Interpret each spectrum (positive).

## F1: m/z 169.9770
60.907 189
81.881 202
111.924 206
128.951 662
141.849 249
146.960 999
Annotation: Reads as inorganic or metal-containing ion. This scan alone may not settle the call. RT = 9.5 min

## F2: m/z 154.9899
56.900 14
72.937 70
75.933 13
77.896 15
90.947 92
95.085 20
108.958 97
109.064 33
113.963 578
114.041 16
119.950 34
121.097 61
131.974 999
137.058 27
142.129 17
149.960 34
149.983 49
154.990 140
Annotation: Reads as inorganic or metal-containing ion. RT = 9.4 min

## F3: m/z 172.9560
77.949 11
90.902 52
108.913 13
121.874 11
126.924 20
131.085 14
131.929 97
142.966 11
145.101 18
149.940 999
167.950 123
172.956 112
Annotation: Reads as inorganic or metal-containing ion. RT = 8.4 min

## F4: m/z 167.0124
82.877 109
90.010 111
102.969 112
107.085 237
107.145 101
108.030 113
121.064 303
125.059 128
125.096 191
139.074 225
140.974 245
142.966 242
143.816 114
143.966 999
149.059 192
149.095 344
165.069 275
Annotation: Formula: undetermined. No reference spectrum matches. RT = 8.5 min

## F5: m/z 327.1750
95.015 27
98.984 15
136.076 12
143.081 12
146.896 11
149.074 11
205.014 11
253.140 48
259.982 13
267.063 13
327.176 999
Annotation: Best ion formula, uncertain: C15H28NaO6+. This scan alone may not settle the call. RT = 8.5 min

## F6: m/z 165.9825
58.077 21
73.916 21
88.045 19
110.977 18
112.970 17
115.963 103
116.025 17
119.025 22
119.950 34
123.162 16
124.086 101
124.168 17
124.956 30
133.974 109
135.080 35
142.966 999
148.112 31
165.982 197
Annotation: Reads as inorganic or metal-containing ion. RT = 9.2 min

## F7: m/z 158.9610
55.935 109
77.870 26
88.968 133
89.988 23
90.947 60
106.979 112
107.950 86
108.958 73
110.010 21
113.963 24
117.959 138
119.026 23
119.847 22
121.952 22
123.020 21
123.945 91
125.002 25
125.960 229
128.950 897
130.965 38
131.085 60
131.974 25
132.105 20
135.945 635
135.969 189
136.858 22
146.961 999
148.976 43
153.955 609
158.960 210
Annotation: Reads as inorganic or metal-containing ion. RT = 8.8 min

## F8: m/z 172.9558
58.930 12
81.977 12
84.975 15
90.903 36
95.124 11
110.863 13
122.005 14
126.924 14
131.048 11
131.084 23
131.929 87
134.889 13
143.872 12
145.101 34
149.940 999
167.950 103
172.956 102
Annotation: Reads as inorganic or metal-containing ion. RT = 9.5 min

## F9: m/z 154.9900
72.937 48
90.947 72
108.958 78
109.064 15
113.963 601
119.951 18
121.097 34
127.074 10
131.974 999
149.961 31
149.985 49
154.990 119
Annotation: Reads as inorganic or metal-containing ion. RT = 8.4 min

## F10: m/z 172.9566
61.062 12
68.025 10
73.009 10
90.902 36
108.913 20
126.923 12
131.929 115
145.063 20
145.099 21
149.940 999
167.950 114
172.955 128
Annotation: Reads as inorganic or metal-containing ion. RT = 8.8 min

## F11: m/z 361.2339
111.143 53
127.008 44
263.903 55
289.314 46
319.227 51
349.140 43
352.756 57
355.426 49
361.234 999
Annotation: Ion formula C20H34NaO4+; adduct and structure open. This scan alone may not settle the call. RT = 9.6 min

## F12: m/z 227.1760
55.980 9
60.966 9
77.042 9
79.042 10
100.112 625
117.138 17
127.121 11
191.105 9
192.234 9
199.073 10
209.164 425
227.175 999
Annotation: [M+H]+ of C12H22N2O2; best candidate, uncertain: 1,8-diazacyclotetradecane-2,7-dione, O=C1CCCCC(=O)NCCCCCCN1. RT = 8.1 min.
Annotated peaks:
  100.112: C6H14N+
  209.164: C12H21N2O+
  227.175: precursor
Structure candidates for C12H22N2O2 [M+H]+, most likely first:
  1,8-diazacyclotetradecane-2,7-dione, O=C1CCCCC(=O)NCCCCCCN1 0.64
  something else 0.36

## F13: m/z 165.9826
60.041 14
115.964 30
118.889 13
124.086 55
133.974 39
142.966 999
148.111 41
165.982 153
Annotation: Reads as inorganic or metal-containing ion. RT = 8.3 min

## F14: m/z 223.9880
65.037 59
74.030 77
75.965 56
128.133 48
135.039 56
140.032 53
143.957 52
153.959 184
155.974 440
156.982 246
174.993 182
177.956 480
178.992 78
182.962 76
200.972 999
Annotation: Reads as inorganic or metal-containing ion. RT = 9.1 min

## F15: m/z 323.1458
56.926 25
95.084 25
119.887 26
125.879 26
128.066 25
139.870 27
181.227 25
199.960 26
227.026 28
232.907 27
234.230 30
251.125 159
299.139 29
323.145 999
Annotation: Best ion formula, uncertain: C15H24NaO6+. This scan alone may not settle the call. RT = 8.3 min

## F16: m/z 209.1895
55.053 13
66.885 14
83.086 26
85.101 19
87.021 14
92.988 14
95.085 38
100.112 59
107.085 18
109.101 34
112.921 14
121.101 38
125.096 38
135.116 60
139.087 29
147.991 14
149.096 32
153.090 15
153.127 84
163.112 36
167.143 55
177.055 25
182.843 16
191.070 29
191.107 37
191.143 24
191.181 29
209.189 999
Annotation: Ion formula C14H25O+; adduct and structure open. RT = 8.3 min

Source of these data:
Mass spectrometer: LTQ Orbitrap Elite
Sample: run type: blank
Project: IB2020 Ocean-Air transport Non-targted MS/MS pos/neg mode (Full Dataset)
